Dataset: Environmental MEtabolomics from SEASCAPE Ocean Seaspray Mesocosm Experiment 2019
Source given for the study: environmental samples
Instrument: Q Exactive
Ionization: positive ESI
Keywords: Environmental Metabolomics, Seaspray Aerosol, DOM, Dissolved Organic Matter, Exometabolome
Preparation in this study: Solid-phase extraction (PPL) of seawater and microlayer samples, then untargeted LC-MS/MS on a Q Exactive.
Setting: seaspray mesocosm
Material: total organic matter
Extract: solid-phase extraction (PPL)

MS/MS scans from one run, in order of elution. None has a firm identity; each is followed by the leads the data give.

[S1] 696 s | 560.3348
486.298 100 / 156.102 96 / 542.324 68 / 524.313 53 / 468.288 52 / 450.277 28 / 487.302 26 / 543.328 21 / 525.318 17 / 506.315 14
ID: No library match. No formula scored well. Precursor loses H2O to 542.324, 2 H2O to 524.313. Fragments with one fitting formula: 156.102 C8H14NO2+.

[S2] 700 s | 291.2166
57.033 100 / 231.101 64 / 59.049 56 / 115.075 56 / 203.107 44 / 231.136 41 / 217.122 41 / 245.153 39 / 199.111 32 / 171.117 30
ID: Likely formula C15H30O5 ([M+H]+, ion C15H31O5+).

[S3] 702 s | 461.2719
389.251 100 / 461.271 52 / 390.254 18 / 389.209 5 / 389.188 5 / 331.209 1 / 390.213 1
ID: Likely formula C21H42O9 ([M+Na]+, ion C21H42NaO9+).
Ranked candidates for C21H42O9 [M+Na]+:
- CC(O)COC(C)COC(C)COC(C)COC(C)COC(C)COCCC(=O)O 0.24
- CC(O)COC(C)COC(C)COC(C)COC(C)COC(C)COC(C)C(=O)O (in silico) 0.11
- not listed 0.65
Peak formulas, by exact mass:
- 461.271 = C21H42NaO9+ (precursor)
- 389.251 = C18H38NaO7+ (C3H4O2 lost)

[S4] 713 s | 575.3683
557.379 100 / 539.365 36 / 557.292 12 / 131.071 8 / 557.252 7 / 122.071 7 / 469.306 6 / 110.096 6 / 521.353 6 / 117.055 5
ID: Best ion formula, uncertain: C32H51N2O7+. A better scan would help confirm this.

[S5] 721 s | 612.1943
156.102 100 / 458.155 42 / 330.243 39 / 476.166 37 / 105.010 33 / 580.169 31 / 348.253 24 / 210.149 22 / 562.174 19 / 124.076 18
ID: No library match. No formula scored well. Precursor loses CH4O to 580.169. Fragments with one fitting formula: 156.102 C8H14NO2+, 124.076 C7H10NO+.

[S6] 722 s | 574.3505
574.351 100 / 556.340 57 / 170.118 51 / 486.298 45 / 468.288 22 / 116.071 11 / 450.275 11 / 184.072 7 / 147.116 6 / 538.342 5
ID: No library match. Candidate ion formulas, none certain: C29H53NO8P+ (score 0.90, explains 79%). The first would be C29H52NO8P as [M+H]+. Under C29H53NO8P+: fragment formulas: 556.340 C29H51NO7P+, 486.298 C25H45NO6P+, 468.288 C25H43NO5P+, 170.118 C9H16NO2+, 147.116 C11H15+, 116.071 C5H10NO2+. Precursor loses H2O to 556.340.

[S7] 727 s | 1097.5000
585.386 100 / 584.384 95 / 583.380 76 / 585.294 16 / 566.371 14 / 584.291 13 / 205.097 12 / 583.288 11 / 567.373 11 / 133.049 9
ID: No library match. No formula scored well. Fragments with one fitting formula: 133.049 C5H9O4+.

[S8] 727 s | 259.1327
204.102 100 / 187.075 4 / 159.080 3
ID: Ion formula C16H19O3+; adduct and structure open. A better scan would help confirm this. Much of the strong signal is not assigned to this ion.
